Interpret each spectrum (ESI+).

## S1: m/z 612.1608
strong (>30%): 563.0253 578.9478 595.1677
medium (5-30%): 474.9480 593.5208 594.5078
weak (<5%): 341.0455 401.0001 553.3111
Likely siloxane background ion. A better scan would help confirm this. RT = 14.0 min

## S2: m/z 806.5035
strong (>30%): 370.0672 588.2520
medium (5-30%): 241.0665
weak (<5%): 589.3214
Ion formula probably C48H69N3NaO6+. A better scan would help confirm this. RT = 14.1 min

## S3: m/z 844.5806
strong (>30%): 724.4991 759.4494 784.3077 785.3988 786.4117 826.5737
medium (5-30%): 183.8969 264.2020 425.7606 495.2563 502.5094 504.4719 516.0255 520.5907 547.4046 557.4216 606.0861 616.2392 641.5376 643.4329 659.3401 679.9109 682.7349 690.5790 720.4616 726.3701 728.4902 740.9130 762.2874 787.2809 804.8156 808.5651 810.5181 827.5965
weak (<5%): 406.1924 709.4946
Ion formula probably C49H83NO8P+. A better scan would help confirm this. Much of the strong signal is not assigned to this ion. RT = 14.1 min

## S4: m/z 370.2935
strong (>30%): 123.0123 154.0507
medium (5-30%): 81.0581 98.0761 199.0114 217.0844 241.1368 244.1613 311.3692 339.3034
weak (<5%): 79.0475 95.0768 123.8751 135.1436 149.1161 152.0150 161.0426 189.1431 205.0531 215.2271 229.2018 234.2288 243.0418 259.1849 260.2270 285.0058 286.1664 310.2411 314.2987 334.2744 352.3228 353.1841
Ion formula probably C21H40NO4+. RT = 14.2 min

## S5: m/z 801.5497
strong (>30%): 219.0720 [C6H11N4O5+]
medium (5-30%): 184.0011 203.1091 728.3337 783.4618 784.4489
weak (<5%): 741.4551 742.4025
Ion C48H73N4O6+, likely [M+NH4]+ of C48H69N3O6; structure open. This ion alone may not settle the call. RT = 14.3 min

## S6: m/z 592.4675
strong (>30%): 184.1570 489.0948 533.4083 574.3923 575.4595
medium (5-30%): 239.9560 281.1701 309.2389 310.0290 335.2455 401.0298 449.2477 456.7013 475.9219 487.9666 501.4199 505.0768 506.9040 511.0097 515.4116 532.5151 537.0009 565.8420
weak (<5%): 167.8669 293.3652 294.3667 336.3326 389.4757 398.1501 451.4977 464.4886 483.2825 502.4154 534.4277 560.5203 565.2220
Ion formula C32H67NO6P+; adduct and structure open. A better scan would help confirm this. Much of the strong signal is not assigned to this ion. RT = 14.4 min

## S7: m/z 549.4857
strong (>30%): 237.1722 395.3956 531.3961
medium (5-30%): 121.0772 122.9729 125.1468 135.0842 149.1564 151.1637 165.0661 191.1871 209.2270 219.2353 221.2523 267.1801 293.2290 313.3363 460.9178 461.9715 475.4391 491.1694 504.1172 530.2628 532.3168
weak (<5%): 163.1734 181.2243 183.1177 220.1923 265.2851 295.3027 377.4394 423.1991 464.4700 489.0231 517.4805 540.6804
Ion formula C35H65O4+; adduct and structure open. A better scan would help confirm this. Much of the strong signal is not assigned to this ion. RT = 14.5 min

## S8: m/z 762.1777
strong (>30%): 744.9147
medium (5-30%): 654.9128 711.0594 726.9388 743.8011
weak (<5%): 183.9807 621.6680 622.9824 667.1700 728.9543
Likely siloxane background ion. A better scan would help confirm this. RT = 14.6 min

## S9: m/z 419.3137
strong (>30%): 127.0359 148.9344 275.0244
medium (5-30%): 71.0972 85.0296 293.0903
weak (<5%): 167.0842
Ion formula C26H43O4+; adduct and structure open. A better scan would help confirm this. Much of the strong signal is not assigned to this ion. RT = 14.7 min

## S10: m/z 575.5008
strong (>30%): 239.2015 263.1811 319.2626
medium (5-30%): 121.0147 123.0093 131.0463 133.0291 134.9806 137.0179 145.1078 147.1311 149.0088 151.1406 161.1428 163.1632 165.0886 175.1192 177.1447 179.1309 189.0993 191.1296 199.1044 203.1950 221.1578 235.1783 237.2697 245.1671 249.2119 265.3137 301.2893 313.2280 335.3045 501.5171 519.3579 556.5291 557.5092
Ion formula probably C37H67O4+. RT = 14.8 min

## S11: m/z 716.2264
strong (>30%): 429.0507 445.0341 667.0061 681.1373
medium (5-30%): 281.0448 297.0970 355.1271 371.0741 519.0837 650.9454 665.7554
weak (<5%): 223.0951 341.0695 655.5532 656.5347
Likely siloxane background ion. A better scan would help confirm this. RT = 14.9 min

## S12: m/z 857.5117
strong (>30%): 282.9311 575.4173 [C33H61NaO4P+] 597.4109
medium (5-30%): 615.4151 [C35H61NaO5P+]
weak (<5%): 264.9908 601.2253
Ion formula probably C43H79NaO13P+. A better scan would help confirm this. RT = 15.0 min

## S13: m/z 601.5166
strong (>30%): 95.0851 [C7H11+] 601.5180 [C39H69O4+ precursor]
medium (5-30%): 93.0695 [C7H9+] 97.1008 [C7H13+] 107.0852 [C8H11+] 109.1009 [C8H13+] 111.1166 [C8H15+] 121.1009 [C9H13+] 123.1166 [C9H15+] 133.1010 [C10H13+] 135.1167 [C10H15+] 137.1323 [C10H17+] 149.1322 [C11H17+] 151.1479 [C11H19+] 161.1322 [C12H17+] 163.1479 [C12H19+] 175.1479 [C13H19+] 247.2419 [C18H31+] 263.2365 [C18H31O+] 265.2522 [C18H33O+]
weak (<5%): 91.0538 [C7H7+] 97.0645 [C6H9O+] 105.0695 [C8H9+] 111.0802 [C7H11O+] 113.0959 [C7H13O+] 119.0853 [C9H11+] 125.0959 [C8H13O+] 127.1114 139.1116 147.1167 [C11H15+] 153.1272 [C10H17O+] 165.1635 [C12H21+] 167.1436 [C11H19O+] 177.1637 [C13H21+] 189.1635 [C14H21+] 245.2260 [C18H29+]
Ion C39H69O4+, likely [M+H-H2O]+ of C39H70O5; structure open. RT = 15.1 min

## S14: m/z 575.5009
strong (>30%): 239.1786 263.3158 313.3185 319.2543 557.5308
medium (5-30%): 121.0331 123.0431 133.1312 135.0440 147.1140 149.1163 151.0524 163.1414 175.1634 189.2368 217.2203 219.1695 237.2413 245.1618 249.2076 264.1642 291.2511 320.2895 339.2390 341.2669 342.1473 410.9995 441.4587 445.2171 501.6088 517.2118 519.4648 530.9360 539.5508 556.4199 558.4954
Ion formula probably C37H67O4+. A better scan would help confirm this. RT = 15.2 min

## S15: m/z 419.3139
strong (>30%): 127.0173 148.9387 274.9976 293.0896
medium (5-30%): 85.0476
Ion formula probably C26H43O4+. A better scan would help confirm this. Much of the strong signal is not assigned to this ion. RT = 15.4 min

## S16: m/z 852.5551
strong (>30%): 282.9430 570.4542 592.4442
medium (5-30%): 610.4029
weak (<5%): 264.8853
Ion formula probably C43H83NO13P+. This ion alone may not settle the call. RT = 15.4 min

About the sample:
Instrument: LTQ Velos ETD
Run type: pooled QC
Method: LC-MS/MS lipidomics positive mode
Study: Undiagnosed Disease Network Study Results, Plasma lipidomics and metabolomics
